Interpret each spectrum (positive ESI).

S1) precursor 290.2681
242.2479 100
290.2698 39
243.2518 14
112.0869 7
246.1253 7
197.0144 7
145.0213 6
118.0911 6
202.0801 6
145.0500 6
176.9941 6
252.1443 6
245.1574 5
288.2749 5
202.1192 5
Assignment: Tentative composition C16H36NO3+. This scan alone may not settle the call. Confidence 0.75. RT 299 s.
Peak assignments: 242.2479 C15H32NO+ (CH4O2 lost); 290.2698 C16H36NO3+ precursor

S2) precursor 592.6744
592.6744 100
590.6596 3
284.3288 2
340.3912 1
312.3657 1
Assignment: The ion is C41H86N+. RT 467 s.

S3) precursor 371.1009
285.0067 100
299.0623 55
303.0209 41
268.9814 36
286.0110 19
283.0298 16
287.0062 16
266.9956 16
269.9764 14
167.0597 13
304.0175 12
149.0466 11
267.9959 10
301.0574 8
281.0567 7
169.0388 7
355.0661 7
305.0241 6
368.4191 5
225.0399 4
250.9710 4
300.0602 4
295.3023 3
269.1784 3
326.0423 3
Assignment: Likely siloxane background ion. Confidence 0.95. RT 492 s.

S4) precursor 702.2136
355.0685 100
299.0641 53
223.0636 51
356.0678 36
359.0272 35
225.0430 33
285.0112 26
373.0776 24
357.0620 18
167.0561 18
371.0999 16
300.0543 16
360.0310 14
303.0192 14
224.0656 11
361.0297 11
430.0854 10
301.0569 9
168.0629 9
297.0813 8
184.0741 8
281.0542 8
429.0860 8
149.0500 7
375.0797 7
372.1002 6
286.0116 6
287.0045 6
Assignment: Likely siloxane background ion. Confidence 0.95. RT 521 s.

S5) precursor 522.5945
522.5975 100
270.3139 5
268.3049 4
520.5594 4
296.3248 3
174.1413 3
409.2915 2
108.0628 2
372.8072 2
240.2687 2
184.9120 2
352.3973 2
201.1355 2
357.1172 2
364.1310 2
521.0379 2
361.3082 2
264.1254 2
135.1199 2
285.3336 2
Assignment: Tentative composition C36H76N+. This scan alone may not settle the call. RT 496 s.

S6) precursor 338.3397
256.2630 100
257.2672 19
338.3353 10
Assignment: The ion is C22H44NO+. This scan alone may not settle the call. RT 496 s.

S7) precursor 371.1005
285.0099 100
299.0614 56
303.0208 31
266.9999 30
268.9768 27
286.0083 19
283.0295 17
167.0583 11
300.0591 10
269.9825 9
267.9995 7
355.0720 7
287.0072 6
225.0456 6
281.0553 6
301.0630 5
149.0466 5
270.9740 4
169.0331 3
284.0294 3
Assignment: Likely siloxane background ion. Confidence 0.95. RT 463 s.

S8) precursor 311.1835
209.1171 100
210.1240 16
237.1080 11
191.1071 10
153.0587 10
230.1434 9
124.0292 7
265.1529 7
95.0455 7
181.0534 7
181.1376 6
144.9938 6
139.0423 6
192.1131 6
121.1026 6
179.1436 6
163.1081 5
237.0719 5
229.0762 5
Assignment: By mass alone: 163.1081 C6H15N2O3+, 121.1026 C9H13+. No confident formula. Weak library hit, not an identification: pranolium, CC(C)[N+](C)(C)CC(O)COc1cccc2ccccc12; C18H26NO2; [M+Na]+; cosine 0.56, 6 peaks. RT 304 s.

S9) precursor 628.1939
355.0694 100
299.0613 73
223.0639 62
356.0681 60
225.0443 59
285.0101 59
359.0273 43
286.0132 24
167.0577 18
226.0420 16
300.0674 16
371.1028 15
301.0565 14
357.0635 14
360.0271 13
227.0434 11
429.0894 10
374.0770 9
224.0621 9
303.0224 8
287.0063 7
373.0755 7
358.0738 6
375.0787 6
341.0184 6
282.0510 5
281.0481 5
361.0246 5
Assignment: Likely siloxane background ion. Confidence 0.95. RT 494 s.

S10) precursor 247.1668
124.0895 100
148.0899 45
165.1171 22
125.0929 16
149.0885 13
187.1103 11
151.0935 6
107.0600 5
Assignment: The ion is C12H19N6+. This scan alone may not settle the call. Some main peaks are unassigned, so the spectrum may be mixed. RT 515 s.

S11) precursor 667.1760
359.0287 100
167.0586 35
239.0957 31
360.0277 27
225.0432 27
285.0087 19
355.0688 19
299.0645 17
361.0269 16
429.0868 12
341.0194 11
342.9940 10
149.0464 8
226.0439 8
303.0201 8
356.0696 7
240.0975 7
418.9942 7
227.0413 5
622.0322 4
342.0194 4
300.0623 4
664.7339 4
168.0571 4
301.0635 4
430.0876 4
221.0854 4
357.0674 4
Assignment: Likely siloxane background ion. Confidence 0.95. RT 518 s.

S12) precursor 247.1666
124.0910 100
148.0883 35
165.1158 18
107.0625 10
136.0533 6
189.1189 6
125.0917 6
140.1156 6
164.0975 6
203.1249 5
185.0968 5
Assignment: The ion is C12H19N6+. This scan alone may not settle the call. Some main peaks are unassigned, so the spectrum may be mixed. RT 482 s.

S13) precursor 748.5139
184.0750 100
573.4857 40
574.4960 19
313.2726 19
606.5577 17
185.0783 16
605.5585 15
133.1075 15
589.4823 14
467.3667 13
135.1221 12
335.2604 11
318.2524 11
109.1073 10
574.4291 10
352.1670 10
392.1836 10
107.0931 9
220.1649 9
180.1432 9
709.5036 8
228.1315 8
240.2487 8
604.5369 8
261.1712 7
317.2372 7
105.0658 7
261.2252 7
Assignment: Tentative composition C39H75NO10P+. This scan alone may not settle the call. Confidence 0.75. RT 491 s.
Peak assignments: 184.0750 C5H15NO4P+; 261.1712 C13H25O5+; 335.2604 C21H35O3+; 392.1836 C17H31NO7P+; 467.3667 C28H52O3P+; 574.4291 C31H61NO6P+; 574.4960 C33H69NO4P+; 589.4823 C37H65O5+; 604.5369 C38H70NO4+; 709.5036 C37H74O10P+ (C2HN lost)

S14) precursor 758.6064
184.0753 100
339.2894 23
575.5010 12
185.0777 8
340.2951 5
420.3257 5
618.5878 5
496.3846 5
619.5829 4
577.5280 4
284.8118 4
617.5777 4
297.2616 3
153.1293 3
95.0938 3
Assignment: Tentative composition C43H85NO7P+. Likely class: Glycerophospholipids. Confidence 0.75. RT 507 s.
Peak assignments: 184.0753 C5H15NO4P+; 339.2894 C21H39O3+; 420.3257 C22H47NO4P+; 618.5878 C40H76NO3+; 619.5829 C37H80O4P+

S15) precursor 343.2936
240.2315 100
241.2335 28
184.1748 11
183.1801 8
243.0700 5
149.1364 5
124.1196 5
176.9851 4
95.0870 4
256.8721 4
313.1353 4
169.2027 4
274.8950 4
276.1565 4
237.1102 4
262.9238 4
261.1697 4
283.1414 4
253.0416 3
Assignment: The ion is C19H39N2O3+. This scan alone may not settle the call. RT 290 s.

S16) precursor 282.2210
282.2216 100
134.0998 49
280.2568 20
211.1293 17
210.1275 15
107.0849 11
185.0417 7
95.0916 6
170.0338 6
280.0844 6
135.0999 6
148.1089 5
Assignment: Tentative composition C20H28N+. RT 458 s.

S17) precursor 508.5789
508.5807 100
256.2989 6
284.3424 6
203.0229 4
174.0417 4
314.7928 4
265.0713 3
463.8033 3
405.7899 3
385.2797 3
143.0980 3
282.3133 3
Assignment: Tentative composition C35H74N+. This scan alone may not settle the call. RT 434 s.

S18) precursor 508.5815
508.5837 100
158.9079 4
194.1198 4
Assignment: The ion is C35H74N+. This scan alone may not settle the call. RT 417 s.

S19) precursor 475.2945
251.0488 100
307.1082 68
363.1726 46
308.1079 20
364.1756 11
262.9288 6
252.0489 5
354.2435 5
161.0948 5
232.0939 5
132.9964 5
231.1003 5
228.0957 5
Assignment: Tentative composition C28H44O4P+. This scan alone may not settle the call. Confidence 0.66. RT 422 s.
Chance of each structure for C28H43O4P [M+H]+: bis(2,4-ditert-butylphenyl) hydrogen phosphate, CC(C)(C)c1ccc(OP(=O)(O)Oc2ccc(C(C)(C)C)cc2C(C)(C)C)c(C(C)(C)C)c1 0.43; something else 0.57
Peak assignments: 363.1726 C20H28O4P+

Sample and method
Acquired on: maXis
Run details: run type: blank
Dataset: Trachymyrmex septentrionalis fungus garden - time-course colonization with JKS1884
